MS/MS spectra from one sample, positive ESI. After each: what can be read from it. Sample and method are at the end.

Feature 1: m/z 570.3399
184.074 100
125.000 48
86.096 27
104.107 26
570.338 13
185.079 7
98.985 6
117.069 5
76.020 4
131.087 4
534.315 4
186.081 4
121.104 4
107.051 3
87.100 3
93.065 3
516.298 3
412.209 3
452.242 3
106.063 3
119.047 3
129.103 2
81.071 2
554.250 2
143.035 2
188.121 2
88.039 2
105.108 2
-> Low-mass fragments fit 104.107 C5H14NO+, 86.096 C5H12N+. Elutes at 154 s.

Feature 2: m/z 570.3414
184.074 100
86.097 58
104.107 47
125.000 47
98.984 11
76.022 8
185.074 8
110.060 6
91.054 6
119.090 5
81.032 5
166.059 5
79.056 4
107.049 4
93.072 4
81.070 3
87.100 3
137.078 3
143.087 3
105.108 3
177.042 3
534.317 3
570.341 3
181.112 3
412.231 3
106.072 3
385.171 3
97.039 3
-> Low-mass fragments fit 104.107 C5H14NO+, 86.097 C5H12N+. Elutes at 157 s.

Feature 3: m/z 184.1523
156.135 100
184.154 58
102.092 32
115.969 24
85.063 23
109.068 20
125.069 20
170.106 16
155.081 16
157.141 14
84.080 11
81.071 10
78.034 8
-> Likely inorganic or metal-containing ion. This scan alone may not settle the call. Elutes at 161 s.

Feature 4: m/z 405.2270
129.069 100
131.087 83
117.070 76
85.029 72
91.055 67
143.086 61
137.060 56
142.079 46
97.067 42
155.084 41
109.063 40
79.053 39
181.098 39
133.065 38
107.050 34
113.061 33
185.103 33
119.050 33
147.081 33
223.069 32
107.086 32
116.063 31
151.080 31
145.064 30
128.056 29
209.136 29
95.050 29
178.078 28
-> Likely formula C23H32O6 ([M+H]+, ion C23H33O6+). Elutes at 164 s.
Fragment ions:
- m/z 155.084 C12H11+
- m/z 147.081 C10H11O+
- m/z 145.064 C10H9O+
- m/z 143.086 C11H11+
- m/z 137.060 C8H9O2+
- m/z 133.065 C9H9O+
- m/z 131.087 C10H11+
- m/z 129.069 C10H9+
- m/z 119.050 C8H7O+
- m/z 117.070 C9H9+
- m/z 113.061 C6H9O2+
- m/z 107.086 C8H11+
- m/z 107.050 C7H7O+
- m/z 95.050 C6H7O+
- m/z 91.055 C7H7+
- m/z 85.029 C4H5O2+

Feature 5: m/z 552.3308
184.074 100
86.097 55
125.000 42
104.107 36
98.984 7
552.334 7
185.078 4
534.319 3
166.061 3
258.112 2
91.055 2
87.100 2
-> Tentatively the lipid PC 18:1;O (C26H50NO9P, [M+H]+). Elutes at 166 s.
Fragment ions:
- m/z 552.334 C26H51NO9P+ precursor
- m/z 184.074 C5H15NO4P+
- m/z 125.000 C2H6O4P+
- m/z 104.107 C5H14NO+
- m/z 98.984 H4O4P+
- m/z 86.097 C5H12N+

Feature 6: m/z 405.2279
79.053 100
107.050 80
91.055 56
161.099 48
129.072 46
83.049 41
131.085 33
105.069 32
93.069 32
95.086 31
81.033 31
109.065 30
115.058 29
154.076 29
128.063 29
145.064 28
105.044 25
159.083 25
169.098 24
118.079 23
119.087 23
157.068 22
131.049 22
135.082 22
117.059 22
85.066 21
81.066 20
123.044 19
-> Likely formula C23H32O6 ([M+H]+, ion C23H33O6+). Elutes at 167 s.
Fragment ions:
- m/z 145.064 C10H9O+
- m/z 131.085 C10H11+
- m/z 131.049 C9H7O+
- m/z 123.044 C7H7O2+
- m/z 109.065 C7H9O+
- m/z 107.050 C7H7O+
- m/z 105.069 C8H9+
- m/z 95.086 C7H11+
- m/z 93.069 C7H9+
- m/z 91.055 C7H7+
- m/z 85.066 C5H9O+
- m/z 83.049 C5H7O+
- m/z 81.033 C5H5O+
- m/z 79.053 C6H7+
Ranked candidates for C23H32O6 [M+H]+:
- O=C(O)CCCC1CCC2C(CC(O)C2C=CC(O)COc2ccccc2)OC1, p=0.32
- none of these, p=0.68

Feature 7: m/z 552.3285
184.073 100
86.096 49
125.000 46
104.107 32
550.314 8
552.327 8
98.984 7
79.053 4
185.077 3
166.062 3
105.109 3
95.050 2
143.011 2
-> Tentatively the lipid PC 18:1;O (C26H50NO9P, [M+H]+). Elutes at 170 s.
Fragment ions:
- m/z 552.327 C26H51NO9P+ precursor
- m/z 184.073 C5H15NO4P+
- m/z 125.000 C2H6O4P+
- m/z 104.107 C5H14NO+
- m/z 98.984 H4O4P+
- m/z 86.096 C5H12N+

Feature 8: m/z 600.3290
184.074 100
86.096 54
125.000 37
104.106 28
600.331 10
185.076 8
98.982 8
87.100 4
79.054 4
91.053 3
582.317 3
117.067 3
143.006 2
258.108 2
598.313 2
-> Likely formula C30H50NO9P ([M+H]+, ion C30H51NO9P+). Likely class: Glycerophospholipids. Elutes at 171 s.
Fragment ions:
- m/z 600.331 C30H51NO9P+ precursor
- m/z 184.074 C5H15NO4P+
- m/z 125.000 C2H6O4P+
- m/z 104.106 C5H14NO+
- m/z 86.096 C5H12N+

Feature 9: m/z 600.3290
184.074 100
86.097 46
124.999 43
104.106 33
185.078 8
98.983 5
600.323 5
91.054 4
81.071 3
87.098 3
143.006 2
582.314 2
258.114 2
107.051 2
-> Likely formula C30H50NO9P ([M+H]+, ion C30H51NO9P+). Likely class: Glycerophospholipids. Elutes at 172 s.
Fragment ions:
- m/z 184.074 C5H15NO4P+
- m/z 124.999 C2H6O4P+
- m/z 104.106 C5H14NO+
- m/z 98.983 H4O4P+
- m/z 91.054 C7H7+
- m/z 86.097 C5H12N+

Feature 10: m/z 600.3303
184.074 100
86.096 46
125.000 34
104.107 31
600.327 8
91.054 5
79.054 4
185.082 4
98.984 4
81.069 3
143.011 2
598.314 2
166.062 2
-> Likely formula C30H50NO9P ([M+H]+, ion C30H51NO9P+). Likely class: Glycerophospholipids. Elutes at 173 s.
Fragment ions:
- m/z 600.327 C30H51NO9P+ precursor
- m/z 184.074 C5H15NO4P+
- m/z 125.000 C2H6O4P+
- m/z 104.107 C5H14NO+
- m/z 91.054 C7H7+
- m/z 86.096 C5H12N+
- m/z 79.054 C6H7+

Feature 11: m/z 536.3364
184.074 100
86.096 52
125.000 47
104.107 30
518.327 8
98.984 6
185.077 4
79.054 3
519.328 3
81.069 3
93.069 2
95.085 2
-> Likely formula C26H50NO8P ([M+H]+, ion C26H51NO8P+). Likely class: Glycerophospholipids. Elutes at 176 s.
Fragment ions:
- m/z 518.327 C26H49NO7P+
- m/z 184.074 C5H15NO4P+
- m/z 125.000 C2H6O4P+
- m/z 104.107 C5H14NO+
- m/z 98.984 H4O4P+
- m/z 86.096 C5H12N+

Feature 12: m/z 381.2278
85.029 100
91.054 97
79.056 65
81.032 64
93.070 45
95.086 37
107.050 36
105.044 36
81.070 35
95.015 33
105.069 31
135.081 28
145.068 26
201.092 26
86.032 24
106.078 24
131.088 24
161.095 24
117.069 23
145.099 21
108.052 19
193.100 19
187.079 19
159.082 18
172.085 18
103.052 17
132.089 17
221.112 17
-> Ion formula probably C21H33O6+. Elutes at 177 s.
Fragment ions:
- m/z 201.092 C13H13O2+
- m/z 193.100 C15H13+
- m/z 161.095 C11H13O+
- m/z 135.081 C9H11O+
- m/z 117.069 C9H9+
- m/z 107.050 C7H7O+
- m/z 105.069 C8H9+
- m/z 95.086 C7H11+
- m/z 93.070 C7H9+
- m/z 91.054 C7H7+
- m/z 85.029 C4H5O2+
- m/z 81.070 C6H9+
- m/z 81.032 C5H5O+

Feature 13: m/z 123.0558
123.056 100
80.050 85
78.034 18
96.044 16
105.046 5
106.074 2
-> [M+H]+ of C6H6N2O, probably Nicotinamide, NC(=O)c1cccnc1. Likely class: Pyridines and derivatives. Elutes at 179 s.
Fragment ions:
- m/z 123.056 C6H7N2O+ precursor
- m/z 105.046 C6H5N2+
- m/z 96.044 C5H6NO+
- m/z 80.050 C5H6N+
- m/z 78.034 C5H4N+
Ranked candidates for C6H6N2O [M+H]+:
- Nicotinamide, NC(=O)c1cccnc1, p=0.90
- none of these, p=0.10

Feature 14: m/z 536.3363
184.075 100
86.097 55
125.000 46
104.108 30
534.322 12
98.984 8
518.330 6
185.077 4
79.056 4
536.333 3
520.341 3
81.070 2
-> Likely formula C26H50NO8P ([M+H]+, ion C26H51NO8P+). Likely class: Glycerophospholipids. Elutes at 180 s.
Fragment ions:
- m/z 536.333 C26H51NO8P+ precursor
- m/z 125.000 C2H6O4P+
- m/z 104.108 C5H14NO+
- m/z 98.984 H4O4P+
- m/z 86.097 C5H12N+

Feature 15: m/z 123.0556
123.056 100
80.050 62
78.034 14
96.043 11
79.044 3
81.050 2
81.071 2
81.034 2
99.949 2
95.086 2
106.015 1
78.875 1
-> [M+H]+ of C6H6N2O, probably Nicotinamide, NC(=O)c1cccnc1. Likely class: Pyridines and derivatives. Elutes at 180 s.
Fragment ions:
- m/z 123.056 C6H7N2O+ precursor
- m/z 96.043 C5H6NO+
- m/z 80.050 C5H6N+
- m/z 78.034 C5H4N+
Ranked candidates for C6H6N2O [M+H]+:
- Nicotinamide, NC(=O)c1cccnc1, p=0.89
- none of these, p=0.11

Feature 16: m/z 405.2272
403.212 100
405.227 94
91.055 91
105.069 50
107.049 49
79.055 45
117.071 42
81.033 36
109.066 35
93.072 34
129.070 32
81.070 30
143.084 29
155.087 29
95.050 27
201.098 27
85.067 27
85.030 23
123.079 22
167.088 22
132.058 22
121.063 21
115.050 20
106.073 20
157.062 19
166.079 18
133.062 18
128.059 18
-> Low-mass fragments fit 129.070 C10H9+, 117.071 C9H9+, 115.050 C4H7N2O2+, 95.050 C6H7O+, 91.055 C7H7+, 81.070 C6H9+, 79.055 C6H7+. Elutes at 181 s.

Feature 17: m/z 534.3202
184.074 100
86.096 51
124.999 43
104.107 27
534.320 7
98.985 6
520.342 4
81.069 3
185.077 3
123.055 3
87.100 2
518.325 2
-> Likely the lipid PC 18:2 (C26H48NO8P, [M+H]+). Elutes at 182 s.
Fragment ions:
- m/z 534.320 C26H49NO8P+ precursor
- m/z 184.074 C5H15NO4P+
- m/z 124.999 C2H6O4P+
- m/z 104.107 C5H14NO+
- m/z 98.985 H4O4P+
- m/z 86.096 C5H12N+

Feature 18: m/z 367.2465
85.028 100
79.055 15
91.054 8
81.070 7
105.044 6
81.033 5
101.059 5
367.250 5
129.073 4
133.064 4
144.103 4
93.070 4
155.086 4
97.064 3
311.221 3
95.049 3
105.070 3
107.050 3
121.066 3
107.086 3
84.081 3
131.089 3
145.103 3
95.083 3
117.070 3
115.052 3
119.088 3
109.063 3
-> Composition C21H35O5+; not identified further. This scan alone may not settle the call. Elutes at 184 s.
Fragment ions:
- m/z 367.250 C21H35O5+ precursor
- m/z 133.064 C9H9O+
- m/z 101.059 C5H9O2+
- m/z 91.054 C7H7+
- m/z 85.028 C4H5O2+
- m/z 81.070 C6H9+
- m/z 81.033 C5H5O+
- m/z 79.055 C6H7+

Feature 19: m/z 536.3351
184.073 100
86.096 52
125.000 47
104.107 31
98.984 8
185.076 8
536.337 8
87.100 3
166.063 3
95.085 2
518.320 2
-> Likely formula C26H50NO8P ([M+H]+, ion C26H51NO8P+). Likely class: Glycerophospholipids. Elutes at 184 s.
Fragment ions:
- m/z 536.337 C26H51NO8P+ precursor
- m/z 184.073 C5H15NO4P+
- m/z 125.000 C2H6O4P+
- m/z 104.107 C5H14NO+
- m/z 98.984 H4O4P+
- m/z 86.096 C5H12N+

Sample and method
Organism: Mus musculus
Acquired on: maXis
Preparation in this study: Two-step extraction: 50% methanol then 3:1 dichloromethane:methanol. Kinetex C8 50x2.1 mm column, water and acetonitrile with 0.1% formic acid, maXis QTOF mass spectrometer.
Material: heart tissue
Health: acute Trypanosoma cruzi infection (Chagas disease)
Project: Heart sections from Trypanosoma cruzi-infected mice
